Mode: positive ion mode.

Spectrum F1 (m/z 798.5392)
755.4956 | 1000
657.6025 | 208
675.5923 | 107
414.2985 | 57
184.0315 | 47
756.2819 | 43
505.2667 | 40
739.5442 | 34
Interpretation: Likely formula C45H78NO7P ([M+Na]+, ion C45H78NNaO7P+). Likely class: Glycerophospholipids. A better scan would help confirm this. Estimated probability 0.82. RT 3408 s.
Peaks:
  755.4956 C43H73NaO7P+ (C2H5N lost)
  675.5923 C44H78NNaO2+•

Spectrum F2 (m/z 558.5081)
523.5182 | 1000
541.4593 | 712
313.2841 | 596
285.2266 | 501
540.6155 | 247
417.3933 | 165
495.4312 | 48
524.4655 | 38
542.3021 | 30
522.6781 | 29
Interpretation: Tentative composition C33H68NO5+. A better scan would help confirm this. Some main peaks are unassigned, so the spectrum may be mixed. RT 3414 s.

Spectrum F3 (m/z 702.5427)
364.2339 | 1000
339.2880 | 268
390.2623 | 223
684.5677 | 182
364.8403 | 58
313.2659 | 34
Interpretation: Tentative composition C39H77NO7P+. A better scan would help confirm this. RT 3417 s.

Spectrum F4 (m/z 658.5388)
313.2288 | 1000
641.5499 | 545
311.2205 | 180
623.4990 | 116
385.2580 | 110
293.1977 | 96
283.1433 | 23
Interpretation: Ion formula C41H72NO5+; adduct and structure open. A better scan would help confirm this. Some main peaks are unassigned, so the spectrum may be mixed. RT 3422 s.

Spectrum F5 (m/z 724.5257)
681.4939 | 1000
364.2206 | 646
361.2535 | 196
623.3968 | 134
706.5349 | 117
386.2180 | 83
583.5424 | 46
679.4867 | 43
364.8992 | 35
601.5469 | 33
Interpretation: Ion formula C39H76NNaO7P+; adduct and structure open. A better scan would help confirm this. Some main peaks are unassigned, so the spectrum may be mixed. RT 3422 s.

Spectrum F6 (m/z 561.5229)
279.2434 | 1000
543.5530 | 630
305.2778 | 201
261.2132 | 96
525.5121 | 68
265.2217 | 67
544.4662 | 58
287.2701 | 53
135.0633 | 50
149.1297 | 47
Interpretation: Tentative composition C37H69O3+. A better scan would help confirm this. Some main peaks are unassigned, so the spectrum may be mixed. RT 3425 s.

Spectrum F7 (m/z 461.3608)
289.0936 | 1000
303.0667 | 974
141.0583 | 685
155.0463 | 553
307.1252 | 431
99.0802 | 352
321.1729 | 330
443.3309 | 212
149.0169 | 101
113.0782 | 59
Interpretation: Ion formula C29H49O4+; adduct and structure open. A better scan would help confirm this. Some main peaks are unassigned, so the spectrum may be mixed. RT 3429 s.

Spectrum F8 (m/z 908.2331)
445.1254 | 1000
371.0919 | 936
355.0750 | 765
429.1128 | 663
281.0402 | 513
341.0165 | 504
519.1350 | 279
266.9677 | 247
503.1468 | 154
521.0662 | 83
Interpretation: Likely siloxane background ion. A better scan would help confirm this. Estimated probability 0.93. RT 3430 s.

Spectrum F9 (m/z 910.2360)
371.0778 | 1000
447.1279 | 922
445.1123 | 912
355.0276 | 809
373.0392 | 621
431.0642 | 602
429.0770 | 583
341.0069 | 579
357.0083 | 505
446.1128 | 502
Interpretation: Likely siloxane background ion. A better scan would help confirm this. Estimated probability 0.93. RT 3433 s.

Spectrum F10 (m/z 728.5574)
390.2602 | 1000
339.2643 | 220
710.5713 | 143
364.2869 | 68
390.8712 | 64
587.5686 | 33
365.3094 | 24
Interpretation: Tentative composition C41H79NO7P+. RT 3440 s.

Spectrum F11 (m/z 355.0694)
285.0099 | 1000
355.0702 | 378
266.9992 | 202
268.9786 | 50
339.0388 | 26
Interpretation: Likely siloxane background ion. Estimated probability 0.95. RT 3441 s.

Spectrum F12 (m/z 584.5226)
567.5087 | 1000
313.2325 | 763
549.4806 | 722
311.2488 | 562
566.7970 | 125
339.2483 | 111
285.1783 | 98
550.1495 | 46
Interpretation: Tentative composition C35H70NO5+. A better scan would help confirm this. Some main peaks are unassigned, so the spectrum may be mixed. RT 3443 s.

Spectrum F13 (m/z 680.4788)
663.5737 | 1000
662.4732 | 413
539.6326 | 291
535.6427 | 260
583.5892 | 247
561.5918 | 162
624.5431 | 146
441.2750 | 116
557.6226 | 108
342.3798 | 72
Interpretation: Tentative composition C42H67NO4P+. This ion alone may not settle the call. Some main peaks are unassigned, so the spectrum may be mixed. RT 3446 s.

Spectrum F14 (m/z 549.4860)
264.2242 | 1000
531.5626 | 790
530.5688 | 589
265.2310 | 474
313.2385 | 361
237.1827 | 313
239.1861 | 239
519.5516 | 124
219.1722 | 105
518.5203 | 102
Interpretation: Ion formula C35H65O4+; adduct and structure open. A better scan would help confirm this. Some main peaks are unassigned, so the spectrum may be mixed. RT 3452 s.

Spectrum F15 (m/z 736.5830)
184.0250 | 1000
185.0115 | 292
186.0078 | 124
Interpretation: Tentatively the lipid PC O-32:0;O (C40H82NO8P, [M+H]+). A better scan would help confirm this. Estimated probability 0.77. RT 3454 s.
Peaks:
  186.0078 C7H7O4P+•
  184.0250 C7H6NO5+

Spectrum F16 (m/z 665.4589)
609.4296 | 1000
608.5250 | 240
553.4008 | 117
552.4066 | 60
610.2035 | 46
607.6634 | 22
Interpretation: Tentative composition C42H64O4P+. The selected precursor is its M+2 isotope peak. RT 3455 s.

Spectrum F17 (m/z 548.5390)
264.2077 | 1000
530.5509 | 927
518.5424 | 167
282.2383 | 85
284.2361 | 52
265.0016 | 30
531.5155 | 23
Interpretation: Ion formula C36H70NO2+; adduct and structure open. A better scan would help confirm this. RT 3457 s.

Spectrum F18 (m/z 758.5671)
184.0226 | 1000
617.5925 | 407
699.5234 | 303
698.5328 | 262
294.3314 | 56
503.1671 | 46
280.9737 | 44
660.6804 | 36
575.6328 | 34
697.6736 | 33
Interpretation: Tentative composition C42H81NO8P+. A better scan would help confirm this. RT 3461 s.

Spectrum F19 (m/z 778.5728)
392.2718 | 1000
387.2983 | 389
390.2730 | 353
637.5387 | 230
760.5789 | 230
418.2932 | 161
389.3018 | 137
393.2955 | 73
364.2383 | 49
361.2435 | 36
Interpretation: Tentative composition C45H81NO7P+. RT 3463 s.

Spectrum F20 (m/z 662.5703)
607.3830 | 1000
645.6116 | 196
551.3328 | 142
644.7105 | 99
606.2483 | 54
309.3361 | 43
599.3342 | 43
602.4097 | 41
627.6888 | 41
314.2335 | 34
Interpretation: Tentative composition C41H76NO5+. Some main peaks are unassigned, so the spectrum may be mixed. RT 3466 s.

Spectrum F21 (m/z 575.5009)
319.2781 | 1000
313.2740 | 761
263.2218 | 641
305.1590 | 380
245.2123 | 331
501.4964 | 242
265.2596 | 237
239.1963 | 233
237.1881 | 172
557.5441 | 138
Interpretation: Ion formula C37H67O4+; adduct and structure open. A better scan would help confirm this. RT 3474 s.

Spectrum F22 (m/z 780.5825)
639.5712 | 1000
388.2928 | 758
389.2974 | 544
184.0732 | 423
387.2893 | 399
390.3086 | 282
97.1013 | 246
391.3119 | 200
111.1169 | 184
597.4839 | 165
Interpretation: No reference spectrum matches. No confident formula. Fragments with one fitting formula: 111.1169 C8H15+, 97.1013 C7H13+. RT 3477 s.

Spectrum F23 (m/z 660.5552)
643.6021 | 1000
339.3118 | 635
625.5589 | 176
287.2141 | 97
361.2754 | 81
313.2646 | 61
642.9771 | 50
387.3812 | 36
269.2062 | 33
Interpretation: Ion formula C41H74NO5+; adduct and structure open. A better scan would help confirm this. Some main peaks are unassigned, so the spectrum may be mixed. RT 3480 s.

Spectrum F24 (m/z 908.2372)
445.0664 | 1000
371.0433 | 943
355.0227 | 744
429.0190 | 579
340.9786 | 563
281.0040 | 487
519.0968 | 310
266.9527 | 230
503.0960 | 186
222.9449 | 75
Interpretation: Likely siloxane background ion. A better scan would help confirm this. Estimated probability 0.93. RT 3487 s.

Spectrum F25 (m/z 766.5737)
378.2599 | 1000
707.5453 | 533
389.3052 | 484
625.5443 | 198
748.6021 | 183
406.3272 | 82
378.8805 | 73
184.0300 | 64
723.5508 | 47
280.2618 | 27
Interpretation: Tentative composition C44H81NO7P+. RT 3489 s.

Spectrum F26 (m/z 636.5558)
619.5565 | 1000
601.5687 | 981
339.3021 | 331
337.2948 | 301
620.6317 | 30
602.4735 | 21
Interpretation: Likely inorganic or metal-containing ion. Estimated probability 0.80. RT 3491 s.

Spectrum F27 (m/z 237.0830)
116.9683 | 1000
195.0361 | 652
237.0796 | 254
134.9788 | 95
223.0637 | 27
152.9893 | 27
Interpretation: Reads as calcium adduct ion (CaC8H21O3S+). Estimated probability 0.93. RT 3493 s.

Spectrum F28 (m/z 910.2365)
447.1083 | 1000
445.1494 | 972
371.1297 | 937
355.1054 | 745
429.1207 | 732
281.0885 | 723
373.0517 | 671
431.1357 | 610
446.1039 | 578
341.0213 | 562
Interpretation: Likely siloxane background ion. A better scan would help confirm this. Estimated probability 0.93. RT 3495 s.

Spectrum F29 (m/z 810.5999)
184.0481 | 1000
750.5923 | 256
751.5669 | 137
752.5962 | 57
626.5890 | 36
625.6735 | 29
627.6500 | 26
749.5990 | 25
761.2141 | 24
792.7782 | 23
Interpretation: Tentative composition C46H85NO8P+. A better scan would help confirm this. RT 3496 s.

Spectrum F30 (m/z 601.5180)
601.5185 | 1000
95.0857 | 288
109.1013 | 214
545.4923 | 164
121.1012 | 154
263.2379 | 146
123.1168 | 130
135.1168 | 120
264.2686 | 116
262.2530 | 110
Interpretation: Likely formula C39H70O5 ([M+H-H2O]+, ion C39H69O4+). Estimated probability 0.85. RT 3499 s.
Peaks:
  601.5185 precursor
  545.4923 C36H65O3+ (C3H4O lost)
  263.2379 C18H31O+
  135.1168 C10H15+
  123.1168 C9H15+
  121.1012 C9H13+
  109.1013 C8H13+
  95.0857 C7H11+

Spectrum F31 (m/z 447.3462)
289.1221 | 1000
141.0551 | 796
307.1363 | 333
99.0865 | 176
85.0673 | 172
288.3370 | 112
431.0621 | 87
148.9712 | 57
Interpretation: Likely formula C28H46O4 ([M+H]+, ion C28H47O4+). Some main peaks are unassigned, so the spectrum may be mixed. RT 3502 s.

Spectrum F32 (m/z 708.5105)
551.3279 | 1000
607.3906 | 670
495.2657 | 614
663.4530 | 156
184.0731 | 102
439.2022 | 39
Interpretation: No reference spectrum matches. Ranked ion formulas (unconfirmed): C44H71NO4P+ (96% of fragment height). Mass differences fit C2H7N to 663.4530. RT 3503 s.

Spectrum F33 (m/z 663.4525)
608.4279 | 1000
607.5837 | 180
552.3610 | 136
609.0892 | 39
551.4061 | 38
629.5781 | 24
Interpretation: Ion formula C42H64O4P+; adduct and structure open. A better scan would help confirm this. RT 3504 s.

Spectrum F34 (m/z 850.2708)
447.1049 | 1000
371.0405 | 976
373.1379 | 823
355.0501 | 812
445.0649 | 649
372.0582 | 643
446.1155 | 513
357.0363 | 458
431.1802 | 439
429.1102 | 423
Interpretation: Likely siloxane background ion. A better scan would help confirm this. Estimated probability 0.93. RT 3517 s.

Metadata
Organism or sample type: Mus musculus
MS platform: LTQ Orbitrap Velos Pro
This injection: method: lipidomics LC-MS/MS positive mode, LTQ Orbitrap Velos Pro; material: lung; time: 2 days
Dataset: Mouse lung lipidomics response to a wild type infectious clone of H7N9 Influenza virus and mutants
